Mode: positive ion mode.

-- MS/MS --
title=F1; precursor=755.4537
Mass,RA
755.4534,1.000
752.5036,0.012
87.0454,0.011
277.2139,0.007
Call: Ion formula C38H68NaO13+; adduct and structure open. This ion alone may not settle the call. Observed at 7.1 min.

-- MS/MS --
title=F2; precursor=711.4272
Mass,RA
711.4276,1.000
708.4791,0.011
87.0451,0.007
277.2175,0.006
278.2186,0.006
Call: Ion formula C36H64NaO12+; adduct and structure open. This ion alone may not settle the call. Observed at 7.1 min.

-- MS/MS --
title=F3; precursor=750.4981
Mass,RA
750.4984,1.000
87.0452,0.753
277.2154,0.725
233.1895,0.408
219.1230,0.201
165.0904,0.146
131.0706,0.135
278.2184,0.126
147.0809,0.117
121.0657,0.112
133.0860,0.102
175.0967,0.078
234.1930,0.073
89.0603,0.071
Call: [M+NH4]+ of C38H68O13; a weak lead is CCCCCCCCc1ccc(OCCOCCOCCOCCOCCOCCOCCOCCOCCOCCOCCOC(C)=O)cc1 or something close to it. Estimated probability 0.51. Observed at 7.1 min.
Fragment ions: 750.4984 C38H72NO13+ (precursor); 233.1895 C16H25O+; 219.1230 C10H19O5+; 175.0967 C8H15O4+; 147.0809 C10H11O+; 133.0860 C6H13O3+; 131.0706 C6H11O3+; 121.0657 C8H9O+; 89.0603 C4H9O2+; 87.0452 C4H7O2+
Structure candidates for C38H68O13 [M+NH4]+, most likely first: CCCCCCCCc1ccc(OCCOCCOCCOCCOCCOCCOCCOCCOCCOCCOCCOC(C)=O)cc1: 0.30; CC(=O)OCCOCCOCCOCCOCCOCCOCCOCCOCCOCCOCCOc1ccc(C(C)(C)CC(C)(C)C)cc1 (in silico): 0.11; none of these: 0.59

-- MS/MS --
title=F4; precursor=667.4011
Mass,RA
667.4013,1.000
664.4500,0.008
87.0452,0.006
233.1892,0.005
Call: Ion formula C34H60NaO11+; adduct and structure open. This ion alone may not settle the call. Estimated probability 0.97. Observed at 7.1 min.
Fragment ions: 667.4013 C34H60NaO11+ (precursor); 233.1892 C14H26NaO+; 87.0452 C4H7O2+

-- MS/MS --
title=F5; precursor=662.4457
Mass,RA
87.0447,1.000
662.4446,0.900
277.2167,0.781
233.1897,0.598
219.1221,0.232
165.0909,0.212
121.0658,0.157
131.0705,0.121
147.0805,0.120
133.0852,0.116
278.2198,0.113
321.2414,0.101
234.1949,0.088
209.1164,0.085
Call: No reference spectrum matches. No confident formula. Low-mass fragments fit 121.0658 C8H9O+, 87.0447 C4H7O2+. Observed at 7.1 min.

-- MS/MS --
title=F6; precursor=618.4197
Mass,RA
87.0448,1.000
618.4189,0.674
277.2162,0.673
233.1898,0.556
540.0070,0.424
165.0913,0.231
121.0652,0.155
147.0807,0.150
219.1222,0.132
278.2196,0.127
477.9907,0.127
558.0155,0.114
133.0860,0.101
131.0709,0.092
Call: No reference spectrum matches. No confident formula. Low-mass fragments fit 131.0709 C6H11O3+, 121.0652 C8H9O+, 87.0448 C4H7O2+. Observed at 7.2 min.

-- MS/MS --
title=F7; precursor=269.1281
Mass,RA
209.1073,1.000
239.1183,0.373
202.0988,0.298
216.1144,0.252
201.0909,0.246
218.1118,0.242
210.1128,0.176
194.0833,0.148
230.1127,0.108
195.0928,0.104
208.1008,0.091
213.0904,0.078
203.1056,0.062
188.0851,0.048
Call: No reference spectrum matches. Candidate ion formulas, none certain: C16H17N2O2+ (57% of fragment height). The first would be C16H16N2O2 as [M+H]+. Under C16H17N2O2+: fragments: 239.1183 C15H15N2O+, 209.1073 C14H13N2+, 201.0909 C13H13O2+, 195.0928 C13H11N2+. Losses from the precursor: CH2O to 239.1183, C2H4O2 to 209.1073. Observed at 7.2 min.

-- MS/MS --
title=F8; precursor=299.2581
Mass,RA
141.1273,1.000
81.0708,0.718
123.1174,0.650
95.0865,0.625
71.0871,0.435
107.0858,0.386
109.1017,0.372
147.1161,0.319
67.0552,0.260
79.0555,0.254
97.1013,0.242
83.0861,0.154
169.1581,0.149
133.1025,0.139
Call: Tentatively 10-Oxooctadecanoic acid, CCCCCCCCC(=O)CCCCCCCCC(=O)O (C18H34O3, [M+H]+). Class: Fatty Acyls. Estimated probability 0.65. Observed at 7.2 min.
Fragment ions: 141.1273 C9H17O+; 133.1025 C10H13+; 123.1174 C9H15+; 109.1017 C8H13+; 107.0858 C8H11+; 97.1013 C7H13+; 95.0865 C7H11+; 83.0861 C6H11+; 81.0708 C6H9+; 67.0552 C5H7+
Structure candidates for C18H34O3 [M+H]+, most likely first: 10-Oxooctadecanoic acid, CCCCCCCCC(=O)CCCCCCCCC(=O)O: 0.65; none of these: 0.35

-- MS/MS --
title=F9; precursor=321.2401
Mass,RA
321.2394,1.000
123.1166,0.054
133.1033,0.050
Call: Tentatively 10-Oxooctadecanoic acid, CCCCCCCCC(=O)CCCCCCCCC(=O)O (C18H34O3, [M+Na]+). Class: Fatty Acyls. This ion alone may not settle the call. Estimated probability 0.59. Observed at 7.2 min.
Fragment ions: 321.2394 C18H34NaO3+ (precursor); 123.1166 C9H15+

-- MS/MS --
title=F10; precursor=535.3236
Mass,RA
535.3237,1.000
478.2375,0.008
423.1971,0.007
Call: Ion formula probably C28H48NaO8+. A better scan would help confirm this. Observed at 7.2 min.

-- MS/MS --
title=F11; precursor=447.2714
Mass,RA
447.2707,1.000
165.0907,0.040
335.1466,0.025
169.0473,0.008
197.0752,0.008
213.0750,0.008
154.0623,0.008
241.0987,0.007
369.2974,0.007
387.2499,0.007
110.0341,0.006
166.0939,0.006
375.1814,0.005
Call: Likely formula C24H40O6 ([M+Na]+, ion C24H40NaO6+). Estimated probability 0.74. Observed at 7.3 min.
Fragment ions: 447.2707 C24H40NaO6+ (precursor); 387.2499 C22H36NaO4+; 335.1466 C16H24NaO6+; 213.0750 C8H14NaO5+; 169.0473 C6H10NaO4+; 165.0907 C10H13O2+; 154.0623 C8H10O3+•
Structure candidates for C24H40O6 [M+Na]+, most likely first: CC(=O)OCCOCCOCCOCCOc1ccc(C(C)(C)CC(C)(C)C)cc1 (in silico): 0.16; none of these: 0.84

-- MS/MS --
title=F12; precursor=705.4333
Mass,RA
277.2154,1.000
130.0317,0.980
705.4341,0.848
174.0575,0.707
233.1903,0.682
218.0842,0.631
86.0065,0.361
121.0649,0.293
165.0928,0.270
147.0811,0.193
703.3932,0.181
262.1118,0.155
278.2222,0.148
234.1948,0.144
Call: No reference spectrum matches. No confident formula. Observed at 7.3 min.

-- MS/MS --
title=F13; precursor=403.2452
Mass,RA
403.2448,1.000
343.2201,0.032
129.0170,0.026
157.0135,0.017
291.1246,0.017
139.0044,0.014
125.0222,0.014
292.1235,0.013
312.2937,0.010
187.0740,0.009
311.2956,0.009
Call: Ion formula probably C22H36NaO5+. Observed at 7.3 min.

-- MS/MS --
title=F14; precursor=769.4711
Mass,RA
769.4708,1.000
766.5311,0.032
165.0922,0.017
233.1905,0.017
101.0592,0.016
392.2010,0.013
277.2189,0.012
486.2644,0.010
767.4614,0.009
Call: Ion formula C39H70NaO13+; adduct and structure open. This ion alone may not settle the call. Observed at 7.4 min.

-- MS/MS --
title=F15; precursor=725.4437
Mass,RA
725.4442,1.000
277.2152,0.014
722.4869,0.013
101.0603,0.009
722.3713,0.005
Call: Likely formula C37H66O12 ([M+Na]+, ion C37H66NaO12+). This ion alone may not settle the call. Estimated probability 0.88. Observed at 7.4 min.
Fragment ions: 725.4442 C37H66NaO12+ (precursor); 277.2152 C16H30NaO2+; 101.0603 C5H9O2+

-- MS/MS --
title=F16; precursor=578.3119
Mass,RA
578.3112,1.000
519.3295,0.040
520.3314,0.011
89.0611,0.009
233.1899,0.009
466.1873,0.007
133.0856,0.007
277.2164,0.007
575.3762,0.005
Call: Likely formula C29H49NO7S ([M+Na]+, ion C29H49NNaO7S+). This ion alone may not settle the call. Estimated probability 0.71. Observed at 7.4 min.
Fragment ions: 578.3112 C29H49NNaO7S+ (precursor); 519.3295 C28H48NaO7+; 466.1873 C21H33NNaO7S+; 277.2164 C18H29O2+; 233.1899 C16H25O+

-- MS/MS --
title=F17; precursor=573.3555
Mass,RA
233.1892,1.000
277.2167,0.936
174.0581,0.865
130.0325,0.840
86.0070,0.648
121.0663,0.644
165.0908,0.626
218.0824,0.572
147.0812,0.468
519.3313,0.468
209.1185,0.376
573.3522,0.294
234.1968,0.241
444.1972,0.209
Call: Likely formula C29H49NO7S ([M+NH4]+, ion C29H53N2O7S+). Estimated probability 0.74. Observed at 7.4 min.
Fragment ions: 573.3522 C29H53N2O7S+ (precursor); 277.2167 C18H29O2+; 218.0824 C12H12NO3+; 209.1185 C12H17O3+; 174.0581 C7H12NO2S+; 165.0908 C10H13O2+; 147.0812 C10H11O+; 130.0325 C5H8NOS+; 86.0070 C3H4NS+

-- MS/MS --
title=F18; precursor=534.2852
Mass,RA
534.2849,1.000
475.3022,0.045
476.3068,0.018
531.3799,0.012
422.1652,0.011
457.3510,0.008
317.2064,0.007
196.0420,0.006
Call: Ion formula probably C27H45NNaO6S+. A better scan would help confirm this. Observed at 7.4 min.

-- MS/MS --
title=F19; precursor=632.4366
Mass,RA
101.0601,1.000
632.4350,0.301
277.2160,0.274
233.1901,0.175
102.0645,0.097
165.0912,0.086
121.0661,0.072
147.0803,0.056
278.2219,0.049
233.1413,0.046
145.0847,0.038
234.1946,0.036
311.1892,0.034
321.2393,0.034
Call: [M+NH4]+ of C33H58O10; a weak lead is CCCCCCCCc1ccc(OCCOCCOCCOCCOCCOCCOCCOCCC(=O)OCC)cc1 or something close to it. Estimated probability 0.51. Observed at 7.4 min.
Fragment ions: 632.4350 C33H62NO10+ (precursor); 277.2160 C18H29O2+; 233.1901 C16H25O+; 165.0912 C10H13O2+; 147.0803 C10H11O+; 121.0661 C8H9O+; 101.0601 C5H9O2+
Structure candidates for C33H58O10 [M+NH4]+, most likely first: CCC(=O)OCCOCCOCCOCCOCCOCCOCCOCCOc1ccc(C(C)(C)CC(C)(C)C)cc1 (in silico): 0.08; CCCCCCCCc1ccc(OCCOCCOCCOCCOCCOCCOCCOCCC(=O)OCC)cc1: 0.03; none of these: 0.89

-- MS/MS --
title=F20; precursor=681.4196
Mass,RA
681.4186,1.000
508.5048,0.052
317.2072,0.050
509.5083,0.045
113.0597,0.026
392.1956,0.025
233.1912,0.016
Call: Ion formula probably C37H61O11+. A better scan would help confirm this. Observed at 7.4 min.

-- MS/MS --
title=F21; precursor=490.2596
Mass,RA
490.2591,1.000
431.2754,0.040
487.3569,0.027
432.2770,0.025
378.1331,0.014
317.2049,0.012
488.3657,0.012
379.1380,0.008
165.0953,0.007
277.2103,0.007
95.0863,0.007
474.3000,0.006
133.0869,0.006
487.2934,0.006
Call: Ion formula probably C25H41NNaO5S+. This ion alone may not settle the call. Observed at 7.4 min.

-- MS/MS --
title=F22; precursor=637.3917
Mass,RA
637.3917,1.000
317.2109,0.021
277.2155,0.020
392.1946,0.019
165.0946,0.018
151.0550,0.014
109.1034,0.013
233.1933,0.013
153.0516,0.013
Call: Ion formula C33H58NaO10+; adduct and structure open. This ion alone may not settle the call. Observed at 7.5 min.

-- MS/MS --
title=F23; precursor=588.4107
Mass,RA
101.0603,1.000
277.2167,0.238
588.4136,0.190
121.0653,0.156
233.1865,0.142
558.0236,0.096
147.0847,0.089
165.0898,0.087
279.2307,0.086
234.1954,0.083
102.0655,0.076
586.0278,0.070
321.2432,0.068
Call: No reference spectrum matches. No confident formula. Low-mass fragments fit 121.0653 C8H9O+, 101.0603 C5H9O2+. Observed at 7.5 min.

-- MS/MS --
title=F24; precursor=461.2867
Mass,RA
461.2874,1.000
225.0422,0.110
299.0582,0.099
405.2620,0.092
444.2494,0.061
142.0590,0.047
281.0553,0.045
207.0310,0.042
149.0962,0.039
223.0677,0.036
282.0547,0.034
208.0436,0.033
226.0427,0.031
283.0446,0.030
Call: Reads as siloxane background ion. A better scan would help confirm this. Estimated probability 0.93. Observed at 7.6 min.

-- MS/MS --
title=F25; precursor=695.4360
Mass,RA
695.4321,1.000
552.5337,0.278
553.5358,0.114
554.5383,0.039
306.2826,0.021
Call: Ion formula probably C36H64NaO11+. This ion alone may not settle the call. Observed at 7.7 min.

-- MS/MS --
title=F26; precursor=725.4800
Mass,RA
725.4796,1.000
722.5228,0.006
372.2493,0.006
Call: Ion formula probably C38H70NaO11+. This ion alone may not settle the call. Observed at 7.7 min.

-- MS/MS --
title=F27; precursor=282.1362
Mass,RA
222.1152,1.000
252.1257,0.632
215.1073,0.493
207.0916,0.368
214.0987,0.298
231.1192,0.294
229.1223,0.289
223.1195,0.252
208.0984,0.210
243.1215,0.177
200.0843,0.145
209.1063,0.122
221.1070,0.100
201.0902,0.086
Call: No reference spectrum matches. No confident formula. Losses from the precursor: CH2O to 252.1257, C2H4O2 to 222.1152. Observed at 7.7 min.

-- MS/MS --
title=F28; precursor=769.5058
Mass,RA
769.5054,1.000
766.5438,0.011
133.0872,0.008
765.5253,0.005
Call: Ion formula C40H74NaO12+; adduct and structure open. This ion alone may not settle the call. Observed at 7.7 min.

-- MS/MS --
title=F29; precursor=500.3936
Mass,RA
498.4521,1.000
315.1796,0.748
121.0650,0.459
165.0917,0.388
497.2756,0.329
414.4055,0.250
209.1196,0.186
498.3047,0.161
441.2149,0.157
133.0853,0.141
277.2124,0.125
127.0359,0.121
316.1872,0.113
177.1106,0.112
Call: Ion formula probably C28H54NO6+. A better scan would help confirm this. Observed at 7.8 min.

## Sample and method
Sample origin: Homo sapiens
Acquired on: maXis
Study design: Fecal samples from people with HIV who use opioids and methamphetamine were profiled by untargeted metabolomics. Each sample was run with and without a buffer, alongside blanks and standard mixes. The design mainly compares the two preparations.
Preparation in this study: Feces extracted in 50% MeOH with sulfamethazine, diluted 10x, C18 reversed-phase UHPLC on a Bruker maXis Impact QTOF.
Run details: treatment: with buffer; extract: 50% methanol; material: feces; method: C18 RP-UHPLC, Bruker maXis Impact; clinical group: HIV infection with opioid and methamphetamine addiction
Project: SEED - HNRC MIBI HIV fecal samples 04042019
Keywords: CMI, SEED, HIV, fecal, Human
Repository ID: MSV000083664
